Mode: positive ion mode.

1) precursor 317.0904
strong (>30%): 107.0497 [C7H7O+] 121.0649 [C8H9O+] 137.0599 [C8H9O2+] 158.1179 [C8H16NO2+] 317.0894 [precursor]
medium (5-30%): 70.0659 [C4H8N+] 81.0705 [C6H9+] 84.0813 [C5H10N+] 86.0969 [C5H12N+] 87.0448 [C4H7O2+] 95.0862 [C7H11+] 98.0972 [C6H12N+] 116.0710 [C5H10NO2+] 140.1078 [C8H14NO+] 141.8634 155.0703 [C8H11O3+] 177.0663 [C9H9N2O2+] 178.0736 179.0818 [C9H11N2O2+] 237.1493 273.1712 299.1031
Call: Ion formula probably C14H18KN2O4+. This ion alone may not settle the call. Retention time: 8.1 min.

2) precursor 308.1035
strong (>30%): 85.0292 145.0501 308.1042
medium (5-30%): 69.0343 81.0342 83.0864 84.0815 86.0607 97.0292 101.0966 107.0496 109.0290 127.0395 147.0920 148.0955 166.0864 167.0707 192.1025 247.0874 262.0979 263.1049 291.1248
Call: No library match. Formula: undetermined. Losses from the precursor: CH2O2 to 262.0979. Fragments with one fitting formula: 127.0395 C6H7O3+, 109.0290 C6H5O2+, 107.0496 C7H7O+, 101.0966 C6H13O+, 97.0292 C5H5O2+, 86.0607 C4H8NO+, 85.0292 C4H5O2+, 84.0815 C5H10N+, 83.0864 C6H11+, 81.0342 C5H5O+, 69.0343 C4H5O+. Retention time: 8.0 min.

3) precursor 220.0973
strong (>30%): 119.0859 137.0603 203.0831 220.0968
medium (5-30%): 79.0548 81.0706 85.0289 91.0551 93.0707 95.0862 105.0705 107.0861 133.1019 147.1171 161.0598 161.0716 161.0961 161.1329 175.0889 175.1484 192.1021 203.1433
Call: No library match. Formula: undetermined. Losses from the precursor: CO to 192.1021, C5H7NO3 to 91.0551. Fragments with one fitting formula: 133.1019 C10H13+, 119.0859 C9H11+, 107.0861 C8H11+, 105.0705 C8H9+, 95.0862 C7H11+, 93.0707 C7H9+, 91.0551 C7H7+, 85.0289 C4H5O2+, 81.0706 C6H9+, 79.0548 C6H7+. Retention time: 8.1 min.

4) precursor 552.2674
strong (>30%): 145.0289 [C9H5O2+] 177.0552 [C10H9O3+]
medium (5-30%): 72.0815 [C4H10N+] 81.0342 [C5H5O+] 85.0290 [C4H5O2+] 86.0971 [C5H12N+] 117.0344 [C8H5O+] 120.0812 [C8H10N+] 137.0600 [C8H9O2+] 149.0603 [C9H9O2+] 179.0707 [C10H11O3+] 187.0604 [C8H11O5+] 355.1190 373.1294 [C20H21O7+]
weak (<5%): 69.0343 70.0657 [C4H8N+] 97.0290 [C5H5O2+] 109.0289 110.0720 127.0393 325.1075 368.1804
Call: Ion C25H38N5O9+, likely [M+H]+ of C25H37N5O9; structure open. This scan alone may not settle the call. Retention time: 8.0 min.
Chance of each structure for C25H37N5O9 [M+H]+: 0.11 CC(C)C(NC(=O)CNC(=O)C(Cc1ccccc1)NC(=O)C(N)CCC(=O)O)C(=O)NC(C(=O)O)C(C)O (in silico); 0.89 other

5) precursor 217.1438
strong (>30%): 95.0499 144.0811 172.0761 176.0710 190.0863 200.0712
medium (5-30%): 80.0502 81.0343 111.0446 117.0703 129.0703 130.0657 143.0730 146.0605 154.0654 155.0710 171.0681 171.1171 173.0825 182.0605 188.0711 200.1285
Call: Ion formula probably C11H21O4+. Much of the strong signal is not assigned to this ion. Retention time: 8.1 min.

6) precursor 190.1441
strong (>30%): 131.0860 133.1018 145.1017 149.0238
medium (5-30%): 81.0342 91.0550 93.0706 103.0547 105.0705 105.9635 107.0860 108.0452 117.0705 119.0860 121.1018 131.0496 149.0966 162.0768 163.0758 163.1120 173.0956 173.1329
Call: Ion formula C9H20NO3+; adduct and structure open. This ion alone may not settle the call. Much of the strong signal is not assigned to this ion. Retention time: 8.0 min.

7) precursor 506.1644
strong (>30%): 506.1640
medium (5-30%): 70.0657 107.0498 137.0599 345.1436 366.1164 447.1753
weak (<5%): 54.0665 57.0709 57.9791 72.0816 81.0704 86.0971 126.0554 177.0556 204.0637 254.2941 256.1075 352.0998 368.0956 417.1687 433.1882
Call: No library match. Formula: undetermined. Fragments with one fitting formula: 126.0554 C6H8NO2+, 107.0498 C7H7O+, 86.0971 C5H12N+, 81.0704 C6H9+, 72.0816 C4H10N+, 70.0657 C4H8N+. Retention time: 8.1 min.

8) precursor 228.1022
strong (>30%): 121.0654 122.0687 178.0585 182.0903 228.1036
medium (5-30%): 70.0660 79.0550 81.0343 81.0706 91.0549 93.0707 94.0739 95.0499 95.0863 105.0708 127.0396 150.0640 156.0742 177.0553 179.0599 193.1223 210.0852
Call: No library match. Formula: undetermined. Fragments with one fitting formula: 121.0654 C8H9O+, 105.0708 C8H9+, 95.0863 C7H11+, 95.0499 C6H7O+, 93.0707 C7H9+, 91.0549 C7H7+, 81.0706 C6H9+, 81.0343 C5H5O+, 79.0550 C6H7+, 70.0660 C4H8N+. Retention time: 8.0 min.

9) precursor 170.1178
strong (>30%): 55.0552 [C4H7+] 72.0452 [C3H6NO+ (C6H10O lost)] 79.0550 [C6H7+ (C3H9NO2 lost)] 83.0863 [C6H11+ (C3H5NO2 lost)] 89.0717 97.1019 [C7H13+ (C2H3NO2 lost)] 107.0862 [C8H11+ (CH5NO2 lost)] 124.1126 [C8H14N+ (CH2O2 lost)] 125.0967 [C8H13O+ (CH3NO lost)] 170.1180 [precursor]
medium (5-30%): 57.0708 [C4H9+] 67.0551 [C5H7+] 72.0816 [C4H10N+ (C5H6O2 lost)] 81.0706 [C6H9+ (C3H7NO2 lost)] 86.0607 [C4H8NO+ (C5H8O lost)] 93.0706 [C7H9+ (C2H7NO2 lost)] 100.1129 [C6H14N+ (C3H2O2 lost)] 109.1017 [C8H13+ (CH3NO2 lost)] 135.0810 [C9H11O+ (H2O + NH3 lost)] 142.1231 [C8H16NO+ (CO lost)] 153.0658 153.0919 [C9H13O2+ (NH3 lost)]
Call: Ion formula C9H16NO2+; adduct and structure open. Retention time: 8.1 min.

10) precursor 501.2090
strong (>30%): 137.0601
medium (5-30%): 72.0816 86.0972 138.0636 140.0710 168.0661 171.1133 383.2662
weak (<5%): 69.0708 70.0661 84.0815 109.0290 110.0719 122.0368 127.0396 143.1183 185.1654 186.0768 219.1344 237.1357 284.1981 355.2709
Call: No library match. Formula: undetermined. Fragments with one fitting formula: 171.1133 C8H15N2O2+, 168.0661 C8H10NO3+, 140.0710 C7H10NO2+, 86.0972 C5H12N+, 72.0816 C4H10N+. Retention time: 8.1 min.

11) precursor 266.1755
strong (>30%): 122.0605 134.0969 159.0682 178.1232 [C11H16NO+ (C4H8O2 lost)] 266.1756 [precursor]
medium (5-30%): 71.0497 [C4H7O+] 81.0703 [C6H9+] 84.0815 91.0546 [C7H7+] 97.0651 [C6H9O+] 105.0700 [C8H9+] 107.0499 [C7H7O+] 107.0859 [C8H11+] 109.0287 [C6H5O2+] 121.0649 [C8H9O+] 126.0919 160.0755 163.1118 [C11H15O+] 221.1285 239.1391 249.1092 249.1839
Call: Ion formula probably C15H24NO3+. Retention time: 8.1 min.

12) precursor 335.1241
strong (>30%): 84.0817 [C5H10N+] 105.0706 [C8H9+] 107.0497 [C7H7O+] 130.0500 [C5H8NO3+] 137.0602 [C8H9O2+] 161.0600 [C10H9O2+] 244.0975 [C14H14NO3+ (C2H5NO3 lost)] 290.1018
medium (5-30%): 56.0503 [C3H6N+] 70.0658 [C4H8N+] 72.0815 [C4H10N+] 83.0498 [C5H7O+] 84.0449 [C4H6NO+] 86.0972 [C5H12N+] 95.0859 [C7H11+] 96.0450 [C5H6NO+] 117.0704 [C9H9+] 197.1176 273.1698 318.0981 [C16H16NO6+ (NH3 lost)] 318.1360 335.1218 [precursor]
Call: Ion C16H19N2O6+, likely [M+H]+ of C16H18N2O6; structure open. This scan alone may not settle the call. Retention time: 8.0 min.

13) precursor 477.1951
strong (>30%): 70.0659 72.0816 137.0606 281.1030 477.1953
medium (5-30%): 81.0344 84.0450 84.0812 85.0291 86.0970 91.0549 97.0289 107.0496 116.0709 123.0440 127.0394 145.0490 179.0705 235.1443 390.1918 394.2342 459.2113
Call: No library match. Formula: undetermined. Fragments with one fitting formula: 137.0606 C8H9O2+, 127.0394 C6H7O3+, 116.0709 C5H10NO2+, 107.0496 C7H7O+, 97.0289 C5H5O2+, 91.0549 C7H7+, 86.0970 C5H12N+, 85.0291 C4H5O2+, 84.0812 C5H10N+, 84.0450 C4H6NO+, 81.0344 C5H5O+, 72.0816 C4H10N+, 70.0659 C4H8N+. Retention time: 8.1 min.

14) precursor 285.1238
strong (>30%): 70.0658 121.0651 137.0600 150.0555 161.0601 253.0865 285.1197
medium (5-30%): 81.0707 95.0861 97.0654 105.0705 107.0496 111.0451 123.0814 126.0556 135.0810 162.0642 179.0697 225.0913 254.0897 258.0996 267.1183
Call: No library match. Candidate ion formulas, none certain: C16H17N2O3+ (76% of fragment height). If right, neutral C16H16N2O3, [M+H]+. If C16H17N2O3+: main product ions: 225.0913 C15H13O2+, 161.0601 C10H9O2+, 150.0555 C8H8NO2+, 137.0600 C8H9O2+, 135.0810 C9H11O+, 126.0556 C6H8NO2+, 123.0814 C8H11O+, 121.0651 C8H9O+, 111.0451 C6H7O2+, 107.0496 C7H7O+, 105.0705 C8H9+, 97.0654 C6H9O+, 95.0861 C7H11+, 81.0707 C6H9+, 70.0658 C4H8N+. Retention time: 8.0 min.

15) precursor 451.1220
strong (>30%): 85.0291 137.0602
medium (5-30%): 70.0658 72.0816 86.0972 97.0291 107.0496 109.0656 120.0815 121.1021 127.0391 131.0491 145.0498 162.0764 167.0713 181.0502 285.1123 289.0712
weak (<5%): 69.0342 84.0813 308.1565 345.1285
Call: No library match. Formula: undetermined. Fragments with one fitting formula: 167.0713 C9H11O3+, 121.1021 C9H13+, 120.0815 C8H10N+, 109.0656 C7H9O+, 107.0496 C7H7O+, 97.0291 C5H5O2+, 86.0972 C5H12N+, 85.0291 C4H5O2+, 72.0816 C4H10N+, 70.0658 C4H8N+. Retention time: 8.0 min.

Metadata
Organism or sample type: Cyrtopodium glutiniferum
MS platform: Q Exactive Plus
Preparation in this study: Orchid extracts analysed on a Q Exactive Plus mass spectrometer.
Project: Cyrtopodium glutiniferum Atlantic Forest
